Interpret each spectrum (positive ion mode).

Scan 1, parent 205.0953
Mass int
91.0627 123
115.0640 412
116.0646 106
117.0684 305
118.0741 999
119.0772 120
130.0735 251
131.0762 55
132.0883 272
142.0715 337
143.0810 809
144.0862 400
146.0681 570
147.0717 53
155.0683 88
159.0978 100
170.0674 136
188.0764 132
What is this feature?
Composition C11H13N2O2+; not identified further. Observed at 1.1 min.

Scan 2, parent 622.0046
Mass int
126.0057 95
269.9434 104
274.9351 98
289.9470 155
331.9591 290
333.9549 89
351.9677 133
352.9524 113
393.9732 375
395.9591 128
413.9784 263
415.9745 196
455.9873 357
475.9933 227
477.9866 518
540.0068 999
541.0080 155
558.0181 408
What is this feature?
Reads as inorganic or metal-containing ion. This scan alone may not settle the call. Observed at 1.6 min.

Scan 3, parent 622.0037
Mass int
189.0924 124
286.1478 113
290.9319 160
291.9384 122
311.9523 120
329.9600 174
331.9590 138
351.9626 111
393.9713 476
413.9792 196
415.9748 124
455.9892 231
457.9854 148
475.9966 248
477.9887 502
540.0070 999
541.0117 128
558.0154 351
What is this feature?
Reads as inorganic or metal-containing ion. This scan alone may not settle the call. Observed at 2.3 min.

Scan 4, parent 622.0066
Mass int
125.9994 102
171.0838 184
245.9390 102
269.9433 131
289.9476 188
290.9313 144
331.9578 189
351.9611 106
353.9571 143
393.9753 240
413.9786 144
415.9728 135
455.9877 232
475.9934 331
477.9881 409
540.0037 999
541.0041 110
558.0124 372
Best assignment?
Reads as inorganic or metal-containing ion. This scan alone may not settle the call. Observed at 3.0 min.

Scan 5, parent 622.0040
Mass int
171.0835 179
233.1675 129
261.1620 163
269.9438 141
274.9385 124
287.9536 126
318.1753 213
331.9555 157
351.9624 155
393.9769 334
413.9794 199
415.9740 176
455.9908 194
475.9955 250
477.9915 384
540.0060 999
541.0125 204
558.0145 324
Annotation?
Reads as inorganic or metal-containing ion. This scan alone may not settle the call. Observed at 3.7 min.

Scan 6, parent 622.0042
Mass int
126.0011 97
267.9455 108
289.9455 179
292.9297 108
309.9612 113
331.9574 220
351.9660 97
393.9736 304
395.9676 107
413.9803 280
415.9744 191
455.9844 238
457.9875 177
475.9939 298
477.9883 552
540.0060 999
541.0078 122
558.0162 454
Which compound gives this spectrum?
Reads as inorganic or metal-containing ion. This scan alone may not settle the call. Observed at 4.3 min.

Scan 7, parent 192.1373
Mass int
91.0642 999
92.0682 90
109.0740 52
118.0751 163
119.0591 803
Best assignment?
Ion formula probably C12H18NO+. This scan alone may not settle the call. Much of the strong signal is not assigned to this ion. Observed at 4.6 min.

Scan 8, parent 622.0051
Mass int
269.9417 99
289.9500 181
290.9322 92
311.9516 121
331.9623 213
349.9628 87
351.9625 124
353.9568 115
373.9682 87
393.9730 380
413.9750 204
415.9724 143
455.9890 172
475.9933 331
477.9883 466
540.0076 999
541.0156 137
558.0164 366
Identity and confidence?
Reads as inorganic or metal-containing ion. This scan alone may not settle the call. Observed at 4.9 min.

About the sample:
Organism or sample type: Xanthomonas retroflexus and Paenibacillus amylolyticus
Mass spectrometer: microTOF LC
Run details: medium: 50% tryptic soy agar; treatment: co-culture interaction zone; time: 48 h; extract: pooled methanol, butanol and ethyl acetate
Study: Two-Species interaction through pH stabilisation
Tags: Metabolomics, Bacteria
